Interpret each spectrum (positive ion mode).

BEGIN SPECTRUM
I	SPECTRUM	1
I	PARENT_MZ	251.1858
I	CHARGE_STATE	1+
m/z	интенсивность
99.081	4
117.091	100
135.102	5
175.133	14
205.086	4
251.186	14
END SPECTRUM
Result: Small ions: 135.102 C6H15O3+, 117.091 C6H13O2+. Eluted at 268 s.

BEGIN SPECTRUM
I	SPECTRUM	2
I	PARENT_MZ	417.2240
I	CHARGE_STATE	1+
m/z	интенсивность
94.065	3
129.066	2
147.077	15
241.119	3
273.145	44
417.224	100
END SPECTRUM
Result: Small ions: 147.077 C5H11N2O3+, 94.065 C6H8N+. Eluted at 271 s.

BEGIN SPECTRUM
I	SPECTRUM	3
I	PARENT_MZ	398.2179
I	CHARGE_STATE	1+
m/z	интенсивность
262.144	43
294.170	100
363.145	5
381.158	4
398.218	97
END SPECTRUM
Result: Not annotated. Eluted at 272 s.

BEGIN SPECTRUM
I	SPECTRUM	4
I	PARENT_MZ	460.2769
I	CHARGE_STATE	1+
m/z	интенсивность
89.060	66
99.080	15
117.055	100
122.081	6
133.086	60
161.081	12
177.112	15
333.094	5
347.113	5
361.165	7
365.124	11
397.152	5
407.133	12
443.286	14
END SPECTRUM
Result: Small ions: 133.086 C6H13O3+, 122.081 C4H12NO3+, 117.055 C5H9O3+, 99.080 C6H11O+, 89.060 C4H9O2+. Often a marker: 133.086 (polyethylene glycol unit), 89.060 (polyethylene glycol unit); isomers are possible. Eluted at 275 s.

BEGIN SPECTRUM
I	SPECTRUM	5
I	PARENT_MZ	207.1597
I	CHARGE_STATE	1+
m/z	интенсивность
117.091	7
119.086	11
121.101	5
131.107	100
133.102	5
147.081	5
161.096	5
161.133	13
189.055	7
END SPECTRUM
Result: Small ions: 131.107 C7H15O2+, 117.091 C6H13O2+. Eluted at 275 s.

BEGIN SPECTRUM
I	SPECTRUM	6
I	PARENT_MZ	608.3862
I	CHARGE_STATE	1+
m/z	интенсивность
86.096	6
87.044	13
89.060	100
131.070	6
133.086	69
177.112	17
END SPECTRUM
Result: Small ions: 133.086 C6H13O3+, 131.070 C6H11O3+, 89.060 C4H9O2+, 87.044 C4H7O2+, 86.096 C5H12N+. Often a marker: 133.086 (polyethylene glycol unit), 89.060 (polyethylene glycol unit); isomers are possible. Eluted at 276 s.

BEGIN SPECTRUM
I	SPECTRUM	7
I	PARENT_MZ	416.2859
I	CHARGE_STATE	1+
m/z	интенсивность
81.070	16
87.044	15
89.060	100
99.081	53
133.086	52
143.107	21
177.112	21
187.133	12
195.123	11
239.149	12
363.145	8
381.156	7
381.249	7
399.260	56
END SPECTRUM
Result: Small ions: 143.107 C8H15O2+, 133.086 C6H13O3+, 99.081 C6H11O+, 89.060 C4H9O2+, 87.044 C4H7O2+, 81.070 C6H9+. Often a marker: 133.086 (polyethylene glycol unit), 89.060 (polyethylene glycol unit); isomers are possible. Eluted at 278 s.

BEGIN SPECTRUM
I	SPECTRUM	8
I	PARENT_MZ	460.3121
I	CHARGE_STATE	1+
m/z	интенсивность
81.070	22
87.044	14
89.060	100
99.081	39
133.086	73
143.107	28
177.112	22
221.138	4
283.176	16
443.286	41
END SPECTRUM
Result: Small ions: 143.107 C8H15O2+, 133.086 C6H13O3+, 99.081 C6H11O+, 89.060 C4H9O2+, 87.044 C4H7O2+, 81.070 C6H9+. Often a marker: 133.086 (polyethylene glycol unit), 89.060 (polyethylene glycol unit); isomers are possible. Eluted at 289 s.

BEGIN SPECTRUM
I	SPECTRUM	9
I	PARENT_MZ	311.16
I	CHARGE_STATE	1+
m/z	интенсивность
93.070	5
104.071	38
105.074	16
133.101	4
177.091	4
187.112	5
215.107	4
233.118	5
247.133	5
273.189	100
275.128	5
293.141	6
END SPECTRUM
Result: Small ions: 104.071 C4H10NO2+, 93.070 C7H9+. Eluted at 293 s.

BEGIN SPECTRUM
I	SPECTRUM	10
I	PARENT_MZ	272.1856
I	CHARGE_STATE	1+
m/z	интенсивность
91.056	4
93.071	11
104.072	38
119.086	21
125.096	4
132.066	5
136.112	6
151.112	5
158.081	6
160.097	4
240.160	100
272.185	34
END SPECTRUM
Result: Small ions: 158.081 C7H12NO3+, 151.112 C10H15O+, 136.112 C9H14N+. Eluted at 296 s.

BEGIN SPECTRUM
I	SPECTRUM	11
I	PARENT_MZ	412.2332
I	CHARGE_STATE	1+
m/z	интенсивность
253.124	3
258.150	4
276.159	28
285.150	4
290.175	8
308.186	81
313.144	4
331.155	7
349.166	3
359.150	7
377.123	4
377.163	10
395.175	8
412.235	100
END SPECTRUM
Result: Unassigned. Eluted at 297 s.

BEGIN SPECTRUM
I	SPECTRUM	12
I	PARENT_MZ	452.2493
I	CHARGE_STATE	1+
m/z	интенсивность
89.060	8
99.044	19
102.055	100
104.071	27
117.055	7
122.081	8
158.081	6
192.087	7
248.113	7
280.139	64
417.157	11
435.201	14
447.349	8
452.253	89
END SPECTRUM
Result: Small ions: 158.081 C7H12NO3+, 122.081 C4H12NO3+, 117.055 C5H9O3+, 104.071 C4H10NO2+, 102.055 C4H8NO2+, 99.044 C5H7O2+, 89.060 C4H9O2+. Eluted at 304 s.

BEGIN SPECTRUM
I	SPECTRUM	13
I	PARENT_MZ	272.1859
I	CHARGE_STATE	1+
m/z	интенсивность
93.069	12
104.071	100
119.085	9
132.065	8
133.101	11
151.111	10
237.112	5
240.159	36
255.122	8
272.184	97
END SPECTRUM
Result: Small ions: 104.071 C4H10NO2+. Eluted at 305 s.

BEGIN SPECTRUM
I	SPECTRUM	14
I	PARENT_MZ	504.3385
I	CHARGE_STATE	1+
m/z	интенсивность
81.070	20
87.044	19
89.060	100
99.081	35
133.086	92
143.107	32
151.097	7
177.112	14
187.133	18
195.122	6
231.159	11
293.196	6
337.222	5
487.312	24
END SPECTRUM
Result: Small ions: 151.097 C6H15O4+, 143.107 C8H15O2+, 133.086 C6H13O3+, 99.081 C6H11O+, 89.060 C4H9O2+, 87.044 C4H7O2+, 81.070 C6H9+. Often a marker: 133.086 (polyethylene glycol unit), 89.060 (polyethylene glycol unit); isomers are possible. Eluted at 306 s.

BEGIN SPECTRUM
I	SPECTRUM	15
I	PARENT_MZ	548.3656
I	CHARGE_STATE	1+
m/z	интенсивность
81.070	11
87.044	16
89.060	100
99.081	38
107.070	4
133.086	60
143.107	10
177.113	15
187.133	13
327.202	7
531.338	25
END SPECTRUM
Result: Small ions: 143.107 C8H15O2+, 133.086 C6H13O3+, 99.081 C6H11O+, 89.060 C4H9O2+, 87.044 C4H7O2+, 81.070 C6H9+. Often a marker: 133.086 (polyethylene glycol unit), 89.060 (polyethylene glycol unit); isomers are possible. Eluted at 308 s.

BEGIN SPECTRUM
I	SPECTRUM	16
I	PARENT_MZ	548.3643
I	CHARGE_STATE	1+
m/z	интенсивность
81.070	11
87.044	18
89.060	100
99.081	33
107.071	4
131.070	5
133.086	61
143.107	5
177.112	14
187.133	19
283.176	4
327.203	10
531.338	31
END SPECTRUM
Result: Small ions: 143.107 C8H15O2+, 133.086 C6H13O3+, 99.081 C6H11O+, 89.060 C4H9O2+, 87.044 C4H7O2+, 81.070 C6H9+. Often a marker: 133.086 (polyethylene glycol unit), 89.060 (polyethylene glycol unit); isomers are possible. Eluted at 310 s.

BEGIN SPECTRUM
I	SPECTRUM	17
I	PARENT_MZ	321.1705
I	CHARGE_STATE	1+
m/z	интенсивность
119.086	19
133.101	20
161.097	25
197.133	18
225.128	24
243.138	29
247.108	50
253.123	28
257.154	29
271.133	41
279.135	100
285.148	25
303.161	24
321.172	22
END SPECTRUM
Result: Small ions: 133.101 C10H13+, 119.086 C9H11+. Eluted at 317 s.

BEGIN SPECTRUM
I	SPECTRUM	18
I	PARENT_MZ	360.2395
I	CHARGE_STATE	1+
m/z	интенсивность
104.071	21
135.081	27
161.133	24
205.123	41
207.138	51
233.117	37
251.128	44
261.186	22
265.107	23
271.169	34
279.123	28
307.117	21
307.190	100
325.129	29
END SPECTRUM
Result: Small ions: 135.081 C9H11O+, 104.071 C4H10NO2+. Eluted at 317 s.

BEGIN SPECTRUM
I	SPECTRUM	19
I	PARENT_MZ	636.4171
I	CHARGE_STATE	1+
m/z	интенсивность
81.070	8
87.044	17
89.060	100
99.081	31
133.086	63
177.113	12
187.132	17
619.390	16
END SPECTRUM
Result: Small ions: 133.086 C6H13O3+, 99.081 C6H11O+, 89.060 C4H9O2+, 87.044 C4H7O2+, 81.070 C6H9+. Often a marker: 133.086 (polyethylene glycol unit), 89.060 (polyethylene glycol unit); isomers are possible. Eluted at 325 s.

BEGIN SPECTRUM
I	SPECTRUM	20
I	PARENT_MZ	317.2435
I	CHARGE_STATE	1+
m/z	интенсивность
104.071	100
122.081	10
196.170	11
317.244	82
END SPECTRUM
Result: Small ions: 122.081 C4H12NO3+, 104.071 C4H10NO2+. Eluted at 325 s.

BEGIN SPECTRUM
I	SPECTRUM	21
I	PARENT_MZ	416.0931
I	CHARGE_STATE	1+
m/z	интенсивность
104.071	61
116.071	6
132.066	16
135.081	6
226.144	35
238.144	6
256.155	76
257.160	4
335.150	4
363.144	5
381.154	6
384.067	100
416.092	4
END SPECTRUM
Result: Small ions: 135.081 C9H11O+, 132.066 C5H10NO3+, 116.071 C5H10NO2+, 104.071 C4H10NO2+. Eluted at 327 s.

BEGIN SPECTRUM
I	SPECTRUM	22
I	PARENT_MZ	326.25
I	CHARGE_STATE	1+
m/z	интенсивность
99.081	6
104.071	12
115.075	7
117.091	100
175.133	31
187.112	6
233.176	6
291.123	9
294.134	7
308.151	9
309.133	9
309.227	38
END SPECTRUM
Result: Small ions: 117.091 C6H13O2+, 115.075 C6H11O2+, 104.071 C4H10NO2+, 99.081 C6H11O+. Eluted at 331 s.

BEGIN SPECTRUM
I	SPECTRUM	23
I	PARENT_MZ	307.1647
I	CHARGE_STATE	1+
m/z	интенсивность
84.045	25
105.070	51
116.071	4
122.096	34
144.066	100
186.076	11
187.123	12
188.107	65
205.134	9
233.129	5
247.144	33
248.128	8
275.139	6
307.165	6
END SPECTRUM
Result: Small ions: 144.066 C6H10NO3+, 122.096 C8H12N+, 105.070 C8H9+, 84.045 C4H6NO+. Often a marker: 84.045 (glutamate or glutamine fragment); isomers are possible. Eluted at 332 s.

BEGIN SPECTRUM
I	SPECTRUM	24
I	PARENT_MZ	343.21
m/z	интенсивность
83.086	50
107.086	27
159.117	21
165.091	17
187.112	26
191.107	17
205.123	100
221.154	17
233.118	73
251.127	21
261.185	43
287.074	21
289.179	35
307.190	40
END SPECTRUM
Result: Small ions: 159.117 C12H15+, 107.086 C8H11+, 83.086 C6H11+. Eluted at 339 s.

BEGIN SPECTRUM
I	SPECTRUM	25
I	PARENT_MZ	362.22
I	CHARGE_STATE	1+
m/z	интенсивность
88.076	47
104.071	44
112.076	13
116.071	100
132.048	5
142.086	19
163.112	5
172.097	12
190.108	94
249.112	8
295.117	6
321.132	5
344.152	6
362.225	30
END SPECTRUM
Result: Small ions: 172.097 C8H14NO3+, 163.112 C11H15O+, 142.086 C7H12NO2+, 116.071 C5H10NO2+, 112.076 C6H10NO+, 104.071 C4H10NO2+, 88.076 C4H10NO+. Eluted at 351 s.

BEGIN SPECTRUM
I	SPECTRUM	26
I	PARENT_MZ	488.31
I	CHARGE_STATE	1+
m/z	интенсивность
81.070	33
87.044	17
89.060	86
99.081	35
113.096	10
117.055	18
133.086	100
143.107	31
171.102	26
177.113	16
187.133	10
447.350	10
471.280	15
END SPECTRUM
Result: Small ions: 171.102 C9H15O3+, 143.107 C8H15O2+, 133.086 C6H13O3+, 117.055 C5H9O3+, 113.096 C7H13O+, 99.081 C6H11O+, 89.060 C4H9O2+, 87.044 C4H7O2+, 81.070 C6H9+. Often a marker: 133.086 (polyethylene glycol unit), 89.060 (polyethylene glycol unit); isomers are possible. Eluted at 352 s.

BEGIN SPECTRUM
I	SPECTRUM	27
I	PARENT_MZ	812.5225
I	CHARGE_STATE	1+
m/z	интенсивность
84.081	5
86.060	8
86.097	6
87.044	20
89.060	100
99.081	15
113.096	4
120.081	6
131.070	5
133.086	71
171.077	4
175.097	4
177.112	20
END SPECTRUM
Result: Small ions: 133.086 C6H13O3+, 120.081 C8H10N+, 99.081 C6H11O+, 89.060 C4H9O2+, 87.044 C4H7O2+, 86.097 C5H12N+, 86.060 C4H8NO+, 84.081 C5H10N+. Often a marker: 133.086 (polyethylene glycol unit), 89.060 (polyethylene glycol unit); isomers are possible. Eluted at 353 s.

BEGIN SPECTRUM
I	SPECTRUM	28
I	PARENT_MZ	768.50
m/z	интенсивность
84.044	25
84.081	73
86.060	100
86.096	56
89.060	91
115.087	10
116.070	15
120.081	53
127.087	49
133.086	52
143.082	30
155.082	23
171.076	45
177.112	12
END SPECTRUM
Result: Small ions: 171.076 C7H11N2O3+, 155.082 C7H11N2O2+, 143.082 C6H11N2O2+, 133.086 C6H13O3+, 127.087 C6H11N2O+, 120.081 C8H10N+, 116.070 C5H10NO2+, 115.087 C5H11N2O+, 89.060 C4H9O2+, 86.096 C5H12N+, 86.060 C4H8NO+, 84.081 C5H10N+, 84.044 C4H6NO+. Often a marker: 133.086 (polyethylene glycol unit), 120.081 (phenylalanine immonium), 89.060 (polyethylene glycol unit); isomers are possible. Eluted at 354 s.

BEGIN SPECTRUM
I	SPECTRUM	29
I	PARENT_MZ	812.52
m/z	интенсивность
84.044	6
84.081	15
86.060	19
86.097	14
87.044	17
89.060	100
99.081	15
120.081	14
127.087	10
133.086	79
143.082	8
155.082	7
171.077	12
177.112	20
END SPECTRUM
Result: Small ions: 171.077 C7H11N2O3+, 155.082 C7H11N2O2+, 143.082 C6H11N2O2+, 133.086 C6H13O3+, 127.087 C6H11N2O+, 120.081 C8H10N+, 99.081 C6H11O+, 89.060 C4H9O2+, 87.044 C4H7O2+, 86.097 C5H12N+, 86.060 C4H8NO+, 84.081 C5H10N+, 84.044 C4H6NO+. Often a marker: 133.086 (polyethylene glycol unit), 89.060 (polyethylene glycol unit); isomers are possible. Eluted at 359 s.

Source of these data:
Source given for the study: environmental samples
Acquired on: Q Exactive
Study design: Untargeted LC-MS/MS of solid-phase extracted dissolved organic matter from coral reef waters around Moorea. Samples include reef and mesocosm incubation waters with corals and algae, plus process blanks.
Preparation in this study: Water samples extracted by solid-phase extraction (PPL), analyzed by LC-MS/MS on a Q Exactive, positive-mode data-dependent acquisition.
This injection: setting: coral reef, Moorea; material: reef seawater dissolved organic matter (PPL extract); extract: solid-phase extraction (PPL)
Study: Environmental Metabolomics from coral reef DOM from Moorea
